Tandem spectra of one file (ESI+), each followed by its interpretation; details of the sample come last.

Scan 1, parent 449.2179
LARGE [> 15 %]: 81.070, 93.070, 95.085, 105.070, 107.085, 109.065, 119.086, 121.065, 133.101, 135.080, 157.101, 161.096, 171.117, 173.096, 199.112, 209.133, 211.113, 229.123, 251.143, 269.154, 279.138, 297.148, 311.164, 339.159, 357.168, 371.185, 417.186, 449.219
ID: Likely formula C24H32O8 ([M+H]+, ion C24H33O8+). RT = 9.5 min.
Fragment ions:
81.070 C6H9+
93.070 C7H9+
95.085 C7H11+
105.070 C8H9+
107.085 C8H11+
109.065 C7H9O+
119.086 C9H11+
121.065 C8H9O+
133.101 C10H13+
135.080 C9H11O+
157.101 C12H13+
161.096 C11H13O+
171.117 C13H15+
173.096 C12H13O+
199.112 C14H15O+
209.133 C16H17+
229.123 C15H17O2+
251.143 C18H19O+
269.154 C18H21O2+
297.148 C19H21O3+
311.164 C20H23O3+
339.159 C21H23O4+
371.185 C22H27O5+ (C2H6O3 lost)
449.219 C24H33O8+ (precursor)

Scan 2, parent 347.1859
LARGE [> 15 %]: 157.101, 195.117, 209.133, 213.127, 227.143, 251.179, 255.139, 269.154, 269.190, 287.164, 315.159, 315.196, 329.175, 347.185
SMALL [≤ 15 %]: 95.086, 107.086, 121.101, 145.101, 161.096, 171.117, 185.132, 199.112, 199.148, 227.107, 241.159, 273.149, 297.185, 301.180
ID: Composition C20H27O5+; not identified further. This scan alone may not settle the call. RT = 9.6 min.
Fragment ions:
95.086 C7H11+
107.086 C8H11+
121.101 C9H13+
145.101 C11H13+
157.101 C12H13+
161.096 C11H13O+
171.117 C13H15+
185.132 C14H17+
195.117 C15H15+
199.112 C14H15O+
199.148 C15H19+
209.133 C16H17+
213.127 C15H17O+
227.107 C15H15O2+
227.143 C16H19O+
241.159 C17H21O+
251.179 C19H23+ (CH4O5 lost)
255.139 C17H19O2+ (C3H8O3 lost)
269.154 C18H21O2+ (C2H6O3 lost)
269.190 C19H25O+ (CH2O4 lost)
273.149 C17H21O3+ (C3H6O2 lost)
287.164 C18H23O3+ (C2H4O2 lost)
301.180 C19H25O3+ (CH2O2 lost)
315.159 C19H23O4+ (CH4O lost)
329.175 C20H25O4+ (H2O lost)
347.185 C20H27O5+ (precursor)

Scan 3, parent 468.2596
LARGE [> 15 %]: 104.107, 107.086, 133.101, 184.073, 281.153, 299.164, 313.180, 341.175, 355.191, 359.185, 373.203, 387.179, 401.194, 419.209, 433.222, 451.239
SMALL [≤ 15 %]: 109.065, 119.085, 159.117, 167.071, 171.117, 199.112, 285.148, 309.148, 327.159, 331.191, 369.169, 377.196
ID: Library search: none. No formula scored well. Precursor loses H2O + NH3 to 433.222, C3H9NO2 to 377.196. By mass alone: 171.117 C13H15+, 167.071 C9H11O3+, 159.117 C12H15+, 133.101 C10H13+, 119.085 C9H11+, 109.065 C7H9O+, 107.086 C8H11+, 104.107 C5H14NO+. Often a marker: 104.107 (choline); isomers are possible. RT = 9.6 min

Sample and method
Source given for the study: environmental samples
Acquired on: Q Exactive
Study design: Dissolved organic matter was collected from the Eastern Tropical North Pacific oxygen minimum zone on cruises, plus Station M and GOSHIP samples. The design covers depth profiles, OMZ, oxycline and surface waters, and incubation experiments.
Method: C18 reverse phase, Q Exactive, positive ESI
Extract: solid phase extraction (PPL), methanol
Material: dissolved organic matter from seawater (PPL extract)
Project: Lab ETNP 2017 and 2018
